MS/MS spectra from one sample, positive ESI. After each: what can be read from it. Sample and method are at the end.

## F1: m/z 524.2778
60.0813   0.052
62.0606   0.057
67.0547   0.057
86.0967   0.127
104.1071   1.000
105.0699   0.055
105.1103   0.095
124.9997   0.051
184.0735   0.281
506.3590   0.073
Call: Small ions: 105.0699 C8H9+, 104.1071 C5H14NO+, 86.0967 C5H12N+, 67.0547 C5H7+, 62.0606 C2H8NO+, 60.0813 C3H10N+. Often a marker: 104.1071 (choline); isomers are possible. Formula candidates: C27H43NO7P+, score 0.43. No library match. Retention time: 5.1 min.

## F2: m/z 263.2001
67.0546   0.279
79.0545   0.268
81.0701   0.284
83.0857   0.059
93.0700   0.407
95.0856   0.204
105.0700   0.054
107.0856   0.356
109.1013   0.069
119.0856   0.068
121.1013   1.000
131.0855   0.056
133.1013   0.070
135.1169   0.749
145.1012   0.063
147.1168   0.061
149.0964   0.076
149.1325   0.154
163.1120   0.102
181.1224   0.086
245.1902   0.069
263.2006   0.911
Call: A weak lead: FA 17:3;O, C17H28O3, [M+H-H2O]+. Estimated probability 0.57. Retention time: 5.0 min.
Fragment ions: 67.0546: C5H7+ | 79.0545: C6H7+ | 81.0701: C6H9+ | 83.0857: C6H11+ | 93.0700: C7H9+ | 95.0856: C7H11+ | 105.0700: C8H9+ | 107.0856: C8H11+ | 109.1013: C8H13+ | 119.0856: C9H11+ | 121.1013: C9H13+ | 131.0855: C10H11+ | 133.1013: C10H13+ | 135.1169: C10H15+ | 145.1012: C11H13+ | 147.1168: C11H15+ | 149.0964: C10H13O+ | 149.1325: C11H17+ | 163.1120: C11H15O+ | 181.1224: C11H17O2+ (loss of C6H10) | 245.1902: C17H25O+ (loss of H2O) | 263.2006: precursor

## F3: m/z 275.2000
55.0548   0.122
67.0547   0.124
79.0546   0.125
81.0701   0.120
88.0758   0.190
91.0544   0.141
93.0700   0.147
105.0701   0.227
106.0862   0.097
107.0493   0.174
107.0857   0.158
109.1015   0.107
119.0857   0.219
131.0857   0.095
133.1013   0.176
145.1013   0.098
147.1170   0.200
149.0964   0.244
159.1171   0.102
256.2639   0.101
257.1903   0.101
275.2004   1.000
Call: Neutral losses: H2O to 257.1903. Small ions: 159.1171 C12H15+, 149.0964 C10H13O+, 147.1170 C11H15+, 145.1013 C11H13+, 133.1013 C10H13+, 131.0857 C10H11+, 119.0857 C9H11+, 109.1015 C8H13+, 107.0857 C8H11+, 107.0493 C7H7O+, 105.0701 C8H9+, 93.0700 C7H9+, 91.0544 C7H7+, 81.0701 C6H9+, 79.0546 C6H7+, 67.0547 C5H7+, 55.0548 C4H7+. Often a marker: 91.0544 (benzyl or tropylium); isomers are possible. No formula scored well. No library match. Retention time: 5.2 min.

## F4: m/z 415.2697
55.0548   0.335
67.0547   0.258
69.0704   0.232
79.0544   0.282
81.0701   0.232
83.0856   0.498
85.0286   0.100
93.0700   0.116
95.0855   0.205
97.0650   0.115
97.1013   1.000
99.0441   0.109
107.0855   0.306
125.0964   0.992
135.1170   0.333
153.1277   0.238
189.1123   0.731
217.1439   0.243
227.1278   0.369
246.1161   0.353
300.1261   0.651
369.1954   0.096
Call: Small ions: 153.1277 C10H17O+, 135.1170 C10H15+, 125.0964 C8H13O+, 107.0855 C8H11+, 97.1013 C7H13+, 97.0650 C6H9O+, 95.0855 C7H11+, 93.0700 C7H9+, 85.0286 C4H5O2+, 83.0856 C6H11+, 81.0701 C6H9+, 79.0544 C6H7+, 69.0704 C5H9+, 67.0547 C5H7+, 55.0548 C4H7+. Formula candidates: C22H39O7+, score 0.42. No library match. Retention time: 5.0 min.

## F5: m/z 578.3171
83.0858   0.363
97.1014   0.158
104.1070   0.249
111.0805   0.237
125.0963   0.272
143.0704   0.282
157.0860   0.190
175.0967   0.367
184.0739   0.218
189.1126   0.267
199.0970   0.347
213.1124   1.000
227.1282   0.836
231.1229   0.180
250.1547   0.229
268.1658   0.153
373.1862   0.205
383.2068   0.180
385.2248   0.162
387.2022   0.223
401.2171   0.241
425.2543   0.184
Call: Best ion formula, uncertain: C27H48NO12+. Estimated probability 0.88. Retention time: 5.0 min.
Fragment ions: 83.0858: C6H11+ | 97.1014: C7H13+ | 111.0805: C7H11O+ | 125.0963: C8H13O+ | 143.0704: C7H11O3+ | 157.0860: C8H13O3+ | 175.0967: C8H15O4+ | 184.0739: C9H12O4+• | 189.1126: C9H17O4+ | 199.0970: C10H15O4+ | 213.1124: C11H17O4+ | 227.1282: C12H19O4+ | 231.1229: C11H19O5+ | 268.1658: C15H24O4+• | 373.1862: C18H29O8+ | 383.2068: C20H31O7+ | 387.2022: C19H31O8+ | 401.2171: C20H33O8+ | 425.2543: C23H37O7+

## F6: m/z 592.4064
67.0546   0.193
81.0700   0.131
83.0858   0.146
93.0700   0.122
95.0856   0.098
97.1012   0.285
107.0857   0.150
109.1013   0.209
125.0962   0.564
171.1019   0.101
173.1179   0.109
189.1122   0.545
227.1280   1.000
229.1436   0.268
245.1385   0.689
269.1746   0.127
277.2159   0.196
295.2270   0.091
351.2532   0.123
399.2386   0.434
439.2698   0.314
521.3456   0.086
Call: C30H58NO10+; most likely C30H54O10 as [M+NH4]+. No structure assigned. Another ion of the same compound would help confirm this. Estimated probability 0.80. Retention time: 5.1 min.
Fragment ions: 67.0546: C5H7+ | 81.0700: C6H9+ | 83.0858: C6H11+ | 93.0700: C7H9+ | 95.0856: C7H11+ | 97.1012: C7H13+ | 107.0857: C8H11+ | 109.1013: C8H13+ | 125.0962: C8H13O+ | 171.1019: C9H15O3+ | 173.1179: C9H17O3+ | 189.1122: C9H17O4+ | 227.1280: C12H19O4+ | 229.1436: C12H21O4+ | 245.1385: C12H21O5+ | 269.1746: C15H25O4+ | 277.2159: C18H29O2+ | 295.2270: C18H31O3+ | 521.3456: C30H49O7+ (loss of H9NO3)

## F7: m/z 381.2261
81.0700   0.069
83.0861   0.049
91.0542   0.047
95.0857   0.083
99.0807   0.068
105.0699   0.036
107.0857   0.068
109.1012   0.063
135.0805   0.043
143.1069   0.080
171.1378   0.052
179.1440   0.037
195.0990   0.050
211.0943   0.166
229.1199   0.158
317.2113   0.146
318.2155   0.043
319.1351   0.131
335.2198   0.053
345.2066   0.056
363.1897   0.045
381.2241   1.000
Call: Neutral losses: 2 H2O to 345.2066, CH2O2 to 335.2198, CH2O2 + H2O to 317.2113. Small ions: 143.1069 C8H15O2+, 109.1012 C8H13+, 107.0857 C8H11+, 105.0699 C8H9+, 99.0807 C6H11O+, 95.0857 C7H11+, 91.0542 C7H7+, 83.0861 C6H11+, 81.0700 C6H9+. Often a marker: 91.0542 (benzyl or tropylium); isomers are possible. No formula scored well. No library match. Retention time: 5.1 min.

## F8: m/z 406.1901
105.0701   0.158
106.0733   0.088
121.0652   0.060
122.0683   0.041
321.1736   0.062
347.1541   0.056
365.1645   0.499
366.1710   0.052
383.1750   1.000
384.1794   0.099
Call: Small ions: 121.0652 C8H9O+, 105.0701 C8H9+. No formula scored well. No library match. Retention time: 5.1 min.

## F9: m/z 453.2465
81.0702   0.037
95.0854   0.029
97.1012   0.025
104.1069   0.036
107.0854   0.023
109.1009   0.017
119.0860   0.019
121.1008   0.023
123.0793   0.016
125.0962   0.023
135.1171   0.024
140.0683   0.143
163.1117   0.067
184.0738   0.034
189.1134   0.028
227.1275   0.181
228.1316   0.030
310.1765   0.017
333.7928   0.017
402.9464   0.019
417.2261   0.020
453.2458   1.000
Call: The ion at 227.1275 would be the monomer if this is a proton-bound dimer. Neutral losses: 2 H2O to 417.2261. Small ions: 135.1171 C10H15+, 125.0962 C8H13O+, 121.1008 C9H13+, 119.0860 C9H11+, 109.1009 C8H13+, 107.0854 C8H11+, 104.1069 C5H14NO+, 97.1012 C7H13+, 95.0854 C7H11+, 81.0702 C6H9+. Often a marker: 104.1069 (choline); isomers are possible. No formula scored well. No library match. Retention time: 5.0 min.

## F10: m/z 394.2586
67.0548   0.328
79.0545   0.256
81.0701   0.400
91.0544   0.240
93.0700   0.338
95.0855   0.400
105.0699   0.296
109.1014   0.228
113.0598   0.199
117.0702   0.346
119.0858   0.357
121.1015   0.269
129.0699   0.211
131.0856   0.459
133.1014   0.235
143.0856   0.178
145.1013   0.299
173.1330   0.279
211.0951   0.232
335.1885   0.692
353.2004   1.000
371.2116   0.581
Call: Ion formula C22H36NO5+; adduct and structure open. Estimated probability 0.95. Retention time: 5.2 min.
Fragment ions: 67.0548: C5H7+ | 79.0545: C6H7+ | 81.0701: C6H9+ | 91.0544: C7H7+ | 93.0700: C7H9+ | 95.0855: C7H11+ | 105.0699: C8H9+ | 109.1014: C8H13+ | 113.0598: C6H9O2+ | 117.0702: C9H9+ | 119.0858: C9H11+ | 121.1015: C9H13+ | 129.0699: C10H9+ | 131.0856: C10H11+ | 133.1014: C10H13+ | 143.0856: C11H11+ | 145.1013: C11H13+ | 173.1330: C13H17+

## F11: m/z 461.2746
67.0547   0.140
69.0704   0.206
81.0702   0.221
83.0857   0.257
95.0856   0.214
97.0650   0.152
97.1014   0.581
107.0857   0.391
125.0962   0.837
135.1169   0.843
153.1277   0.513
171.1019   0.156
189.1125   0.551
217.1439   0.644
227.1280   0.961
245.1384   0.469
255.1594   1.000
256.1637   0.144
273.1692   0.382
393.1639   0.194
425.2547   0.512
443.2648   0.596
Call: Best ion formula, uncertain: C23H41O9+. Retention time: 5.1 min.
Fragment ions: 67.0547: C5H7+ | 69.0704: C5H9+ | 81.0702: C6H9+ | 83.0857: C6H11+ | 95.0856: C7H11+ | 97.0650: C6H9O+ | 97.1014: C7H13+ | 107.0857: C8H11+ | 125.0962: C8H13O+ | 135.1169: C10H15+ | 153.1277: C10H17O+ | 171.1019: C9H15O3+ | 189.1125: C9H17O4+ | 217.1439: C11H21O4+ | 227.1280: C12H19O4+ | 245.1384: C12H21O5+ | 255.1594: C14H23O4+ | 273.1692: C14H25O5+ | 425.2547: C23H37O7+ (loss of 2 H2O) | 443.2648: C23H39O8+ (loss of H2O)

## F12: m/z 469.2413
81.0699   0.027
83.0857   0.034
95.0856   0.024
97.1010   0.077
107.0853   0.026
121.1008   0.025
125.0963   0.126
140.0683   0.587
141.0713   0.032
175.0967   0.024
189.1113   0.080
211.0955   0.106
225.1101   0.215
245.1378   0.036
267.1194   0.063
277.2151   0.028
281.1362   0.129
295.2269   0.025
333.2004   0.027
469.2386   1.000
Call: Small ions: 125.0963 C8H13O+, 97.1010 C7H13+, 83.0857 C6H11+. No formula scored well. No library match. Retention time: 5.2 min.

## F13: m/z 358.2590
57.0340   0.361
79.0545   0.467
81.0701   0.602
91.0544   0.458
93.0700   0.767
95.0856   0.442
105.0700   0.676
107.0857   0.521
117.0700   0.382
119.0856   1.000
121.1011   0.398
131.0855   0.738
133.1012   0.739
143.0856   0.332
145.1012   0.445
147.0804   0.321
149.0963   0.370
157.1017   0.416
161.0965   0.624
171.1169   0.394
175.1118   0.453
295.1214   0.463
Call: Best ion formula, uncertain: C19H36NO5+. Estimated probability 0.62. Retention time: 5.1 min.
Fragment ions: 57.0340: C3H5O+ | 79.0545: C6H7+ | 81.0701: C6H9+ | 91.0544: C7H7+ | 93.0700: C7H9+ | 95.0856: C7H11+ | 105.0700: C8H9+ | 107.0857: C8H11+ | 117.0700: C9H9+ | 119.0856: C9H11+ | 121.1011: C9H13+ | 131.0855: C10H11+ | 133.1012: C10H13+ | 143.0856: C11H11+ | 145.1012: C11H13+ | 147.0804: C10H11O+ | 149.0963: C10H13O+ | 157.1017: C12H13+ | 161.0965: C11H13O+ | 171.1169: C13H15+ | 175.1118: C12H15O+

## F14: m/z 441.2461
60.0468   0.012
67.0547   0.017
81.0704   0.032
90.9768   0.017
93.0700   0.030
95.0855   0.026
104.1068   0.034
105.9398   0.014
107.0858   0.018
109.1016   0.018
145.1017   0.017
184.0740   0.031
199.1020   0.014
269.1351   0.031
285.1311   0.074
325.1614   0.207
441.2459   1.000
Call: Small ions: 145.1017 C11H13+, 109.1016 C8H13+, 107.0858 C8H11+, 104.1068 C5H14NO+, 95.0855 C7H11+, 93.0700 C7H9+, 81.0704 C6H9+, 67.0547 C5H7+. Often a marker: 104.1068 (choline); isomers are possible. No formula scored well. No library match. Retention time: 5.1 min.

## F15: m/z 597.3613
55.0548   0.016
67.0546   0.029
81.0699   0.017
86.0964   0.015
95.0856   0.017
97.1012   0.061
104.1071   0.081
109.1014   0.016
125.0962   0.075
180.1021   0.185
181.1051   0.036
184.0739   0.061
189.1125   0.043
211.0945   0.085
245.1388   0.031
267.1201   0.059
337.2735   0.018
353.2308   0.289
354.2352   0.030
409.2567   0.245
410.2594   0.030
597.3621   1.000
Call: C30H54NaO10+; most likely C30H54O10 as [M+Na]+. No structure assigned. Estimated probability 0.83. Retention time: 5.1 min.
Fragment ions: 55.0548: C4H7+ | 67.0546: C5H7+ | 81.0699: C6H9+ | 95.0856: C7H11+ | 97.1012: C7H13+ | 109.1014: C8H13+ | 125.0962: C8H13O+ | 184.0739: C9H12O4+• | 189.1125: C9H17O4+ | 211.0945: C9H16NaO4+ | 245.1388: C12H21O5+ | 267.1201: C12H20NaO5+ | 337.2735: C21H37O3+ | 597.3621: precursor

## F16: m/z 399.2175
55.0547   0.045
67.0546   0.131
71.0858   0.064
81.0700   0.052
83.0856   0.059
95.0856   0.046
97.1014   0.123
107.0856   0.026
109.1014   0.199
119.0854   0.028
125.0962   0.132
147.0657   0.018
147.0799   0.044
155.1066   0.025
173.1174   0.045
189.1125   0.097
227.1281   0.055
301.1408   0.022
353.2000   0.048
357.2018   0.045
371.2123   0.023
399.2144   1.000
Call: Small ions: 125.0962 C8H13O+, 119.0854 C9H11+, 109.1014 C8H13+, 107.0856 C8H11+, 97.1014 C7H13+, 95.0856 C7H11+, 83.0856 C6H11+, 81.0700 C6H9+, 71.0858 C5H11+, 67.0546 C5H7+, 55.0547 C4H7+. Formula candidates: C24H31O5+, score 0.43. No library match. Retention time: 5.1 min.

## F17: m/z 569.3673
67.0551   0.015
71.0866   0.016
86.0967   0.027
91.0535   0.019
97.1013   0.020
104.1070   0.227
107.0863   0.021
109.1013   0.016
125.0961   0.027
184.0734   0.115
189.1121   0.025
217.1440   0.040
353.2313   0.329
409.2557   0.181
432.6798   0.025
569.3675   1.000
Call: Small ions: 107.0863 C8H11+, 104.1070 C5H14NO+, 97.1013 C7H13+, 91.0535 C7H7+, 86.0967 C5H12N+. Often a marker: 104.1070 (choline); isomers are possible. No formula scored well. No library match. Retention time: 5.0 min.

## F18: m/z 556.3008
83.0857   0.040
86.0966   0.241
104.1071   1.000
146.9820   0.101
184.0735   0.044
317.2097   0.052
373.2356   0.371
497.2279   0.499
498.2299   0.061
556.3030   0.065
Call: C26H48NNaO8P+; most likely C26H48NO8P as [M+Na]+. No structure assigned. Class: Glycerophospholipids. Estimated probability 0.81. Retention time: 5.2 min.
Fragment ions: 83.0857: C6H11+ | 86.0966: C5H12N+ | 104.1071: C5H14NO+ | 146.9820: C2H5NaO4P+ | 497.2279: C23H39NaO8P+ (loss of C3H9N) | 556.3030: precursor
Possible structures for C26H48NO8P [M+Na]+ (probability): 0.12 CCCCCc1oc(CCCCCCC(=O)OCC(O)COP(=O)([O-])OCC[N+](C)(C)C)c(C)c1C (in silico) | 0.05 CCCCCc1oc(CCCCCCC(=O)OC(CO)COP(=O)([O-])OCC[N+](C)(C)C)c(C)c1C (in silico) | 0.83 not listed

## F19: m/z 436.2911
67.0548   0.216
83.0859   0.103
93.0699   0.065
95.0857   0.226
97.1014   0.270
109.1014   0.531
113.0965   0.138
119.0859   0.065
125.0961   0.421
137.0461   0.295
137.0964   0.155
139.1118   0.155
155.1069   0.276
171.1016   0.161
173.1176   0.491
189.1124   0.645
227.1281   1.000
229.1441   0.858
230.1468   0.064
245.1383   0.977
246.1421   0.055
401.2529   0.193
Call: Neutral losses: H2O + NH3 to 401.2529. Formula candidates: C21H42NO8+, score 0.71. The first would be C21H38O8 as [M+NH4]+. If C21H42NO8+: peaks explained: 401.2529 C21H37O7+, 245.1383 C12H21O5+, 229.1441 C12H21O4+, 227.1281 C12H19O4+, 189.1124 C9H17O4+, 173.1176 C9H17O3+, 171.1016 C9H15O3+, 155.1069 C9H15O2+, 139.1118 C9H15O+, 137.0964 C9H13O+, 125.0961 C8H13O+, 119.0859 C9H11+, 113.0965 C7H13O+, 109.1014 C8H13+, 97.1014 C7H13+, 95.0857 C7H11+, 93.0699 C7H9+, 83.0859 C6H11+, 67.0548 C5H7+. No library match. Retention time: 5.2 min.

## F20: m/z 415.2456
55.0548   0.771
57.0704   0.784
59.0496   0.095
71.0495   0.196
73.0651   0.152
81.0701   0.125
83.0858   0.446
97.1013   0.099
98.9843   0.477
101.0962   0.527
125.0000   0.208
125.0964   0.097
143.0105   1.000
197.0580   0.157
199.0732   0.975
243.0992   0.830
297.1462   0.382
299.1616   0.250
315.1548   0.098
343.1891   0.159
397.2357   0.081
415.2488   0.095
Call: C18H40O8P+; most likely C18H39O8P as [M+H]+. No structure assigned. Class: Organic phosphoric acids and derivatives. Estimated probability 0.94. Retention time: 5.1 min.
Fragment ions: 55.0548: C4H7+ | 57.0704: C4H9+ | 59.0496: C3H7O+ | 71.0495: C4H7O+ | 73.0651: C4H9O+ | 81.0701: C6H9+ | 83.0858: C6H11+ | 97.1013: C7H13+ | 98.9843: H4O4P+ | 101.0962: C6H13O+ | 125.0000: C2H6O4P+ | 125.0964: C8H13O+ | 143.0105: C2H8O5P+ | 197.0580: C6H14O5P+ | 199.0732: C6H16O5P+ | 243.0992: C8H20O6P+ | 297.1462: C12H26O6P+ | 299.1616: C12H28O6P+ | 343.1891: C14H32O7P+ (loss of C4H8O) | 397.2357: C18H38O7P+ (loss of H2O) | 415.2488: precursor
Possible structures for C18H39O8P [M+H]+ (probability): 0.24 bis(2-butoxyethyl) 2-(3-hydroxybutoxy)ethyl phosphate, CCCCOCCOP(=O)(OCCOCCCC)OCCOCCC(C)O | 0.03 bis(2-butoxyethyl) 2-(4-hydroxybutoxy)ethyl phosphate, CCCCOCCOP(=O)(OCCOCCCC)OCCOCCCCO | 0.03 bis(2-butoxyethyl) 2-(2-hydroxybutoxy)ethyl phosphate, CCCCOCCOP(=O)(OCCOCCCC)OCCOCC(O)CC (in silico) | 0.70 not listed

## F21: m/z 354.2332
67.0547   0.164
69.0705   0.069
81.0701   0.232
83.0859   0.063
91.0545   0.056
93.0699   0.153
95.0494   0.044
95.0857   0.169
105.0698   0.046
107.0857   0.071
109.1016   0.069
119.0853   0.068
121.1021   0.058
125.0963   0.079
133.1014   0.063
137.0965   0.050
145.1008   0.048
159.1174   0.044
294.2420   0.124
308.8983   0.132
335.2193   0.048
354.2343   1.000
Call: Small ions: 159.1174 C12H15+, 145.1008 C11H13+, 137.0965 C9H13O+, 133.1014 C10H13+, 125.0963 C8H13O+, 121.1021 C9H13+, 119.0853 C9H11+, 109.1016 C8H13+, 107.0857 C8H11+, 105.0698 C8H9+, 95.0857 C7H11+, 95.0494 C6H7O+, 93.0699 C7H9+, 91.0545 C7H7+, 83.0859 C6H11+, 81.0701 C6H9+, 69.0705 C5H9+, 67.0547 C5H7+. Often a marker: 91.0545 (benzyl or tropylium); isomers are possible. No formula scored well. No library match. Retention time: 5.0 min.

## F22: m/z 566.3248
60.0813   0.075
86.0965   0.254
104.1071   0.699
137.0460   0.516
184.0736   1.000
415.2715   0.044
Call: Best ion formula, uncertain: C30H49NO7P+. Another ion of the same compound would help confirm this. Estimated probability 0.52. Retention time: 5.0 min.
Fragment ions: 60.0813: C3H10N+ | 86.0965: C5H12N+ | 104.1071: C5H14NO+ | 184.0736: C5H15NO4P+
